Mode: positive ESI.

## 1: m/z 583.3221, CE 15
> 341.3040 100.00 C21H41O3+
> 155.0104 65.62 C3H8O5P+
> 342.3077 17.63
> 184.0738 7.13
> 342.3157 6.52
> 344.3170 5.38
> 109.1017 4.95 C8H13+
Assignment: Likely the lipid LPI 18:0 (C27H53O12P, [M+H-H2O]+). Estimated probability 0.86. Retention time: 12.4 min.

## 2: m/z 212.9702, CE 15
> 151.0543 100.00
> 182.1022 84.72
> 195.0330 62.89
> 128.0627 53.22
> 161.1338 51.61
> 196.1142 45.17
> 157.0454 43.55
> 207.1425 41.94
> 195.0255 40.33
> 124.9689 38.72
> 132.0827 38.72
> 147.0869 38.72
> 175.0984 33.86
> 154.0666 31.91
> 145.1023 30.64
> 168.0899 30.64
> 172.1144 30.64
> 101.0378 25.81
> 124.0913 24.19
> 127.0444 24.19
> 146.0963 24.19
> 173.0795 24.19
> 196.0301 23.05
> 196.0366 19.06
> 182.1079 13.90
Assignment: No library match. No confident formula. Retention time: 12.4 min.

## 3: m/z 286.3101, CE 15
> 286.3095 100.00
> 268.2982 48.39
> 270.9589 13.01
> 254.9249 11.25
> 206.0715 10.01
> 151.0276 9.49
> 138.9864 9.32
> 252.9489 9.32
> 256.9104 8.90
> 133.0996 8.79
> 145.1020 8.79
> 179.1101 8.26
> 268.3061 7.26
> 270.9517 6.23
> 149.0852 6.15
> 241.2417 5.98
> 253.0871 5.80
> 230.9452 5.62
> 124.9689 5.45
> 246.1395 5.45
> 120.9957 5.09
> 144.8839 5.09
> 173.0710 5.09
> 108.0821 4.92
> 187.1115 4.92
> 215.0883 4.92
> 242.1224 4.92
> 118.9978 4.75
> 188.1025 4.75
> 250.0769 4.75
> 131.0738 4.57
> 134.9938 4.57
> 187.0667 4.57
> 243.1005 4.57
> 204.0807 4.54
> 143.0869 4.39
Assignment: Best ion formula, uncertain: C18H40NO+. Retention time: 12.5 min.

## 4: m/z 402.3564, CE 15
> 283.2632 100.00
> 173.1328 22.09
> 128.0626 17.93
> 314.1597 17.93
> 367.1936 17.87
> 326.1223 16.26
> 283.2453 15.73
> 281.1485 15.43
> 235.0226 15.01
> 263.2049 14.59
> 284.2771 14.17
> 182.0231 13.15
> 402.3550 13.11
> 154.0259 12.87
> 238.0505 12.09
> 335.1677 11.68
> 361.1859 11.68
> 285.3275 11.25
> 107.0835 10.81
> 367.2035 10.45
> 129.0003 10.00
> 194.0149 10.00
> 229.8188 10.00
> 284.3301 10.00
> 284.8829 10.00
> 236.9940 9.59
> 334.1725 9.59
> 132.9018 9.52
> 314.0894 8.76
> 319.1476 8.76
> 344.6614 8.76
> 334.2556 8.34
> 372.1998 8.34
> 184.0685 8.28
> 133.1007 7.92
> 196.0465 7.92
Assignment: Composition C23H48NO4+; not identified further. This scan alone may not settle the call. Retention time: 12.5 min.

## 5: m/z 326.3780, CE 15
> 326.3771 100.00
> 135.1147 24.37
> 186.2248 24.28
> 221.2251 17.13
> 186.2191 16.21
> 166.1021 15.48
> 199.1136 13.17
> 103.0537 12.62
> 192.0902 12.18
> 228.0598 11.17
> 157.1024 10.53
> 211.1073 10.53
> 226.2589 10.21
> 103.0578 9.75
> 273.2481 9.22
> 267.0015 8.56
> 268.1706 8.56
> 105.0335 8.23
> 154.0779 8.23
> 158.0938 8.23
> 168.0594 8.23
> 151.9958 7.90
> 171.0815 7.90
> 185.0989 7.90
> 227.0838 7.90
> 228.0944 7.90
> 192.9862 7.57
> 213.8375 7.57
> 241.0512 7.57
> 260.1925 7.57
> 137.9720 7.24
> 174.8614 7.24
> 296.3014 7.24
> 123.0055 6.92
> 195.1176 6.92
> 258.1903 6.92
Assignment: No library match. No confident formula. Retention time: 12.7 min.

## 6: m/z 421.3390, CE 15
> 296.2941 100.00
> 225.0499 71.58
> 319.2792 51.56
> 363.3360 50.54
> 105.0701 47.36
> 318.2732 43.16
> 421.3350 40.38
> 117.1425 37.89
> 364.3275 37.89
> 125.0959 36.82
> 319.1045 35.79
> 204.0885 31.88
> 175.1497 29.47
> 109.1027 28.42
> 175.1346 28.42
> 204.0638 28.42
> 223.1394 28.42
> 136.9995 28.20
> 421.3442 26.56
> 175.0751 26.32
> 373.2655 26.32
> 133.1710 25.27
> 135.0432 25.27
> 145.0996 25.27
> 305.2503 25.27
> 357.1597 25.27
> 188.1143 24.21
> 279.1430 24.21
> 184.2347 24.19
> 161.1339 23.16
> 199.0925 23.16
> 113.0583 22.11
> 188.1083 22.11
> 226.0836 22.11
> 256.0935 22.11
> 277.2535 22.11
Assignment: Best ion formula, uncertain: C23H46N2NaO3+. Retention time: 12.8 min.

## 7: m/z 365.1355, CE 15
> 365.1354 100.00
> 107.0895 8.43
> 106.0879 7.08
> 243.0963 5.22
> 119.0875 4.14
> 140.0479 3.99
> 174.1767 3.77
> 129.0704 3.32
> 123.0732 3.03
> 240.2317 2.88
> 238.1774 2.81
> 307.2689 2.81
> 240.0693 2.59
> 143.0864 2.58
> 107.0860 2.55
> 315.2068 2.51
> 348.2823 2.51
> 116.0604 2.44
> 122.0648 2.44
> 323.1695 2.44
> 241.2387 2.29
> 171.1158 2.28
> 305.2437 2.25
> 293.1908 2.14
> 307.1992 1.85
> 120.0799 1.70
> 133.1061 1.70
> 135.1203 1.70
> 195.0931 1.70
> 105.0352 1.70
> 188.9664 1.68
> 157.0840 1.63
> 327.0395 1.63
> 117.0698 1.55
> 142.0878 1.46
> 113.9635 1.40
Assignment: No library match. No confident formula. Retention time: 12.8 min.

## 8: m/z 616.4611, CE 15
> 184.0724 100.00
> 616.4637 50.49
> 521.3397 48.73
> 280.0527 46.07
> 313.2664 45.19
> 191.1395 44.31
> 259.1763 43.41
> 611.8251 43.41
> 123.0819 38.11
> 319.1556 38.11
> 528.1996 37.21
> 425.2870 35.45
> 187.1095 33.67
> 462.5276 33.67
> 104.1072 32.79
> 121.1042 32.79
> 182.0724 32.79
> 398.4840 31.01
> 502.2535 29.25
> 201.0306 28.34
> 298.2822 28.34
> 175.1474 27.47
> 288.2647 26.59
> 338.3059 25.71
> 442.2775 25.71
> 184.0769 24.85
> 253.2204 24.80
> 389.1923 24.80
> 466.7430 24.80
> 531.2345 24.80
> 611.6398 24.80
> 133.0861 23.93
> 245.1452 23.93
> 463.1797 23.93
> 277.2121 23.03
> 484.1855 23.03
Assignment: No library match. No confident formula. Retention time: 12.8 min.

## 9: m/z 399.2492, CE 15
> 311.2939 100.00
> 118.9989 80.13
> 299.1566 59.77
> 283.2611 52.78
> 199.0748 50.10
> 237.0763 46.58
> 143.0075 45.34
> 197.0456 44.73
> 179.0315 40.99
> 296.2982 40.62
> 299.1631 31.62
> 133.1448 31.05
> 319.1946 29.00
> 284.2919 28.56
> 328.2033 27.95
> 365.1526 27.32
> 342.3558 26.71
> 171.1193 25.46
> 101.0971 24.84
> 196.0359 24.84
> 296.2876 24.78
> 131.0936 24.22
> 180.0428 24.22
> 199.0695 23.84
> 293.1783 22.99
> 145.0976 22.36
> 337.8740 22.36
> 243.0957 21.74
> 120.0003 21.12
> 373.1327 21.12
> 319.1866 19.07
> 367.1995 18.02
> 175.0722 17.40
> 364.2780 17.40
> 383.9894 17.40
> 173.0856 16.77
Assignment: Best ion formula, uncertain: C18H40O7P+. Much of the strong signal is not assigned to this ion. Retention time: 12.9 min.

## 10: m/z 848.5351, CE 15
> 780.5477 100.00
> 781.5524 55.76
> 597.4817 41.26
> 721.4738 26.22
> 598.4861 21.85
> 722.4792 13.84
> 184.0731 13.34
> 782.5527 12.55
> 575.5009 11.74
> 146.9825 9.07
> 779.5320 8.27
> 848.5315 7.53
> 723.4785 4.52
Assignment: Best ion formula, uncertain: C45H80NNaO10P+. This ion alone may not settle the call. Retention time: 13.0 min.

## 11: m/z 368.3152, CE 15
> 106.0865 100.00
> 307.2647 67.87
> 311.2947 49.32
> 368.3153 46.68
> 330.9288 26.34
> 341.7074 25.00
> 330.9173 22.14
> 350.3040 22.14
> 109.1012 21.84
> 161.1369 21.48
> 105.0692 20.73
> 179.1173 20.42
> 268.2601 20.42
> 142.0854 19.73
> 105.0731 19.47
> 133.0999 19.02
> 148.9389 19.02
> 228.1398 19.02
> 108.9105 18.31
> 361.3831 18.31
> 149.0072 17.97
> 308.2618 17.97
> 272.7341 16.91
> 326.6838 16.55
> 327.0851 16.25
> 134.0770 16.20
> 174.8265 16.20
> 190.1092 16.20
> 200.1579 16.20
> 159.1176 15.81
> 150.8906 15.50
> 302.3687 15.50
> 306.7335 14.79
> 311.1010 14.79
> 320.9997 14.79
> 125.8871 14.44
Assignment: Tentatively the lipid FA 18:2 amide of diethanolamine (C22H41NO3, [M+H]+). Much of the strong signal is not assigned to this ion. Retention time: 13.2 min.

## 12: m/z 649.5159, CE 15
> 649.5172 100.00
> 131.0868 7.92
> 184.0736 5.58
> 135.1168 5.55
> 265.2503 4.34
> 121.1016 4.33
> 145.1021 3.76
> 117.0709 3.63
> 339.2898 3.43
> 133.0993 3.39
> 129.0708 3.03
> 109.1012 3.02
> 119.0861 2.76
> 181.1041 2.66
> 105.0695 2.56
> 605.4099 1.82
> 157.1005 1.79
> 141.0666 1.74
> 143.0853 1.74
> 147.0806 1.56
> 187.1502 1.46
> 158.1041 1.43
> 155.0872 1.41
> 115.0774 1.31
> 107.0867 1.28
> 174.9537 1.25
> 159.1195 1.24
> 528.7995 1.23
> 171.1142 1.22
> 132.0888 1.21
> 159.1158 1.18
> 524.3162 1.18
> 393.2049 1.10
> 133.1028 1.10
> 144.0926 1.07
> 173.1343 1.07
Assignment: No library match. No confident formula. Retention time: 13.3 min.

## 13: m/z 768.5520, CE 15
> 184.0738 100.00 C5H15NO4P+
> 645.4836 74.27 C36H70O7P+ loss of C7H9NO
> 646.4896 34.64
> 627.5341 30.96 C41H71O4+ loss of C2H8NO4P
> 628.5369 15.38
> 768.5521 13.16 C43H79NO8P+ (precursor)
> 623.5053 8.67
> 185.0766 6.88
> 341.3060 6.83 C21H41O3+
> 146.9823 6.67
> 125.0016 6.48
> 647.4874 5.62
> 255.2321 5.05 C16H31O2+
> 624.5072 4.30
Assignment: Best ion formula, uncertain: C43H79NO8P+. Likely class: Glycerophospholipids. Estimated probability 0.85. Retention time: 13.6 min.

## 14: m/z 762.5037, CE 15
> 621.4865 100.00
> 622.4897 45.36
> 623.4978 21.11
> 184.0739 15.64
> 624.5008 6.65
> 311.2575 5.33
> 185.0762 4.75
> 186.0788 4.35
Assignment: Composition C43H73NO8P+; not identified further. Retention time: 14.0 min.

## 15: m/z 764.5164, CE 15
> 623.5011 100.00 C39H68NaO4+ loss of C2H8NO4P
> 622.4879 62.26
> 184.0739 49.68
> 624.5030 47.34
> 643.4685 25.71
> 625.5090 13.94
> 621.4922 10.26
> 133.1011 6.20 C10H13+
> 185.0744 4.68
> 354.2809 4.67 C24H36NO+
> 583.4620 4.64
> 625.5235 4.51
> 626.5275 4.33
> 707.4609 4.22 C38H69NaO8P+ loss of C3H7N
> 583.4742 4.10
Assignment: Best ion formula, uncertain: C41H76NNaO8P+. Estimated probability 0.56. Retention time: 14.1 min.

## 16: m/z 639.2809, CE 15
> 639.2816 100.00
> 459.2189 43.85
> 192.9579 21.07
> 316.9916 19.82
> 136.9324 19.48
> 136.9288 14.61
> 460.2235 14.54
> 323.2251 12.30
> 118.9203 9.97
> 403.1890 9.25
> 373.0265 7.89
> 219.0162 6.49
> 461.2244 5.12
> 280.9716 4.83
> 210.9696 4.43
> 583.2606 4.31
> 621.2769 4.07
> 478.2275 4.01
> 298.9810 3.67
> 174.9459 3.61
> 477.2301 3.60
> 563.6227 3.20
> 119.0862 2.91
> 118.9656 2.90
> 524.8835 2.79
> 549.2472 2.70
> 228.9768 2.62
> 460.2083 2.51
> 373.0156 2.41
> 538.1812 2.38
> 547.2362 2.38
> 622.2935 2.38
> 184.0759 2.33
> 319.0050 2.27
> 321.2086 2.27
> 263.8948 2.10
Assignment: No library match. No confident formula. Losses from the precursor: C6H12O6 to 459.2189. Retention time: 15.8 min.

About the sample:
Acquired on: Waters SYNAPT G2-S
